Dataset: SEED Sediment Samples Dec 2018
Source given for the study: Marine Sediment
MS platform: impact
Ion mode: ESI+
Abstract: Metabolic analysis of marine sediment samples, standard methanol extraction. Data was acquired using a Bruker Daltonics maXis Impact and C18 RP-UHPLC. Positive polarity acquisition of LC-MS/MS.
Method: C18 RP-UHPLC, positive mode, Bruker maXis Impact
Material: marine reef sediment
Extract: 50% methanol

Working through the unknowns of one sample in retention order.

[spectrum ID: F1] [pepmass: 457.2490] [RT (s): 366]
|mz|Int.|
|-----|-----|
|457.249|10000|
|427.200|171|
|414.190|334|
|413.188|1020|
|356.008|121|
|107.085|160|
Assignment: Composition C29H33N2O3+; not identified further. This scan alone may not settle the call.

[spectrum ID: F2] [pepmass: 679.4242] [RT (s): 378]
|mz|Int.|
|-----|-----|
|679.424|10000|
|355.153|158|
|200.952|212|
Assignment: Best ion formula, uncertain: C42H55N4O4+. This scan alone may not settle the call.

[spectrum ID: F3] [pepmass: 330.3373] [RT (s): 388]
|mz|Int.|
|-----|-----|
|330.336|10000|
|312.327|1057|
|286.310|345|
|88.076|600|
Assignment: Composition C20H44NO2+; not identified further.

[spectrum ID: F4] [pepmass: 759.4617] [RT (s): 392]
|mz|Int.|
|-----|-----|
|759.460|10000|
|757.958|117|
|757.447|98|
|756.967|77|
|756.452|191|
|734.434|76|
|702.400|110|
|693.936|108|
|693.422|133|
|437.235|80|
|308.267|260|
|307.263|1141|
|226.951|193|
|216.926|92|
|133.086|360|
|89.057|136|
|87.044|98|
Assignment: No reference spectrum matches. No confident formula. Low-mass fragments fit 133.086 C6H13O3+, 87.044 C4H7O2+. Possible markers: 133.086 (polyethylene glycol unit).

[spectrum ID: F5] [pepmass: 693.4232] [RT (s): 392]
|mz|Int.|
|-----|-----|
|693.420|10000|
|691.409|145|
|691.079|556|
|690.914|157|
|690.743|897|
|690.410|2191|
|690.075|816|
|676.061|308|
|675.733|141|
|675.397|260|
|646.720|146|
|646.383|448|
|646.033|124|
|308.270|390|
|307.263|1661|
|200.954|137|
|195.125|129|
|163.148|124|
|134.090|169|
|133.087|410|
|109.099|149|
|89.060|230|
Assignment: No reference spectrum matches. No confident formula. Low-mass fragments fit 163.148 C12H19+, 89.060 C4H9O2+.

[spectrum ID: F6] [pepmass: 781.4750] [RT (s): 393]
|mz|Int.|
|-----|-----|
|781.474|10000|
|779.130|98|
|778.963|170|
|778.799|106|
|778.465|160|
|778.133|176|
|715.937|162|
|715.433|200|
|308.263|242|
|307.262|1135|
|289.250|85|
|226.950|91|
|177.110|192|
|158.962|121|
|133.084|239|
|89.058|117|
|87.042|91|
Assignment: Best ion formula, uncertain: C42H69O13+. This scan alone may not settle the call.

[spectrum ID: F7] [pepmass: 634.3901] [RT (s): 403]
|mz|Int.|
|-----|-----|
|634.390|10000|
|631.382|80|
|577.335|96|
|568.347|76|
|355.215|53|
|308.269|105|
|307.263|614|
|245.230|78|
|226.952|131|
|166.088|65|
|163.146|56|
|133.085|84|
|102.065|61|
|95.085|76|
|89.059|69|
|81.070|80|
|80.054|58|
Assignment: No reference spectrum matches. No confident formula. Low-mass fragments fit 89.059 C4H9O2+, 81.070 C6H9+.

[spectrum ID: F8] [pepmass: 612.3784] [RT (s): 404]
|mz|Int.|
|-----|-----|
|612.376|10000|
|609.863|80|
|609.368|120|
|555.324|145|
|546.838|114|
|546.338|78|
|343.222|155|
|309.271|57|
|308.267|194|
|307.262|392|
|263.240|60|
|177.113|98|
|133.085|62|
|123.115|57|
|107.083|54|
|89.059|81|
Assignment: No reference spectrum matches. No confident formula. Low-mass fragments fit 133.085 C6H13O3+, 89.059 C4H9O2+. Possible markers: 133.085 (polyethylene glycol unit), 89.059 (polyethylene glycol unit).

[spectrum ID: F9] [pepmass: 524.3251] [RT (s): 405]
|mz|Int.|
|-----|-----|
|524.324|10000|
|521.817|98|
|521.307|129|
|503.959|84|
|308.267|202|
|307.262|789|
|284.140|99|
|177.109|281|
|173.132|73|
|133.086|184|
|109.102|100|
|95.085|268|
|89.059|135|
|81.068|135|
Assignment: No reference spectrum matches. No confident formula. Low-mass fragments fit 173.132 C13H17+, 133.086 C6H13O3+, 95.085 C7H11+, 89.059 C4H9O2+. Possible markers: 133.086 (polyethylene glycol unit), 89.059 (polyethylene glycol unit).

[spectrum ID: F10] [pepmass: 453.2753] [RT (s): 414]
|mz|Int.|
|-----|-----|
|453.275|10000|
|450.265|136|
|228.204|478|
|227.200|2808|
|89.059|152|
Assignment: Tentatively Repaglinide, CCOc1cc(CC(=O)NC(CC(C)C)c2ccccc2N2CCCCC2)ccc1C(=O)O (C27H36N2O4, [M+H]+). This scan alone may not settle the call.
Candidates for C27H36N2O4 [M+H]+, with the chance of each: Repaglinide, CCOc1cc(CC(=O)NC(CC(C)C)c2ccccc2N2CCCCC2)ccc1C(=O)O, p=0.56; none of these, p=0.44

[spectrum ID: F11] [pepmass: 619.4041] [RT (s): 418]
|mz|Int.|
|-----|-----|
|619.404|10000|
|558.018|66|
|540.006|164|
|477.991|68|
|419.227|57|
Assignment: Best ion formula, uncertain: C30H60NaO11+. This scan alone may not settle the call.

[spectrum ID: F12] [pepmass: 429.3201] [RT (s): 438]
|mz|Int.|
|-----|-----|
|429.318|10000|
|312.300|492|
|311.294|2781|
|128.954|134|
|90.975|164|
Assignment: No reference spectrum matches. Formula candidates: C24H45O6+, score 0.09.

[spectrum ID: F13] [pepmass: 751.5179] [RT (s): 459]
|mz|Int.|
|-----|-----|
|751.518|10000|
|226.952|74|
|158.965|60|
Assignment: Best ion formula, uncertain: C37H76NaO13+. Another ion of the same compound would help confirm this.

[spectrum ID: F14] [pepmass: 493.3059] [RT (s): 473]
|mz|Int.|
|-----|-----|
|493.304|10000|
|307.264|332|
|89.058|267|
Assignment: Best ion formula, uncertain: C30H41N2O4+. This scan alone may not settle the call.

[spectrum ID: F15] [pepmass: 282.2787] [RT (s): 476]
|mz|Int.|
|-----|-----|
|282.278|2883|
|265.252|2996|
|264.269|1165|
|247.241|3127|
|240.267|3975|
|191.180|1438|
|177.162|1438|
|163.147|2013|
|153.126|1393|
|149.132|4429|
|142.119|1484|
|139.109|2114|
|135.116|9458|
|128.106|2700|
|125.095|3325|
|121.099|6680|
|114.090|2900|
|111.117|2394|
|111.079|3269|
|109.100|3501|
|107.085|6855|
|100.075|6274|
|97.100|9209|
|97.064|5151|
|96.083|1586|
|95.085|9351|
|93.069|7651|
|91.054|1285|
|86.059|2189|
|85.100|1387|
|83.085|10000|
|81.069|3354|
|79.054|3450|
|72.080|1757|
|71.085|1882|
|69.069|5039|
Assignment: Tentatively the lipid FA 18:1 amide (C18H35NO, [M+H]+).
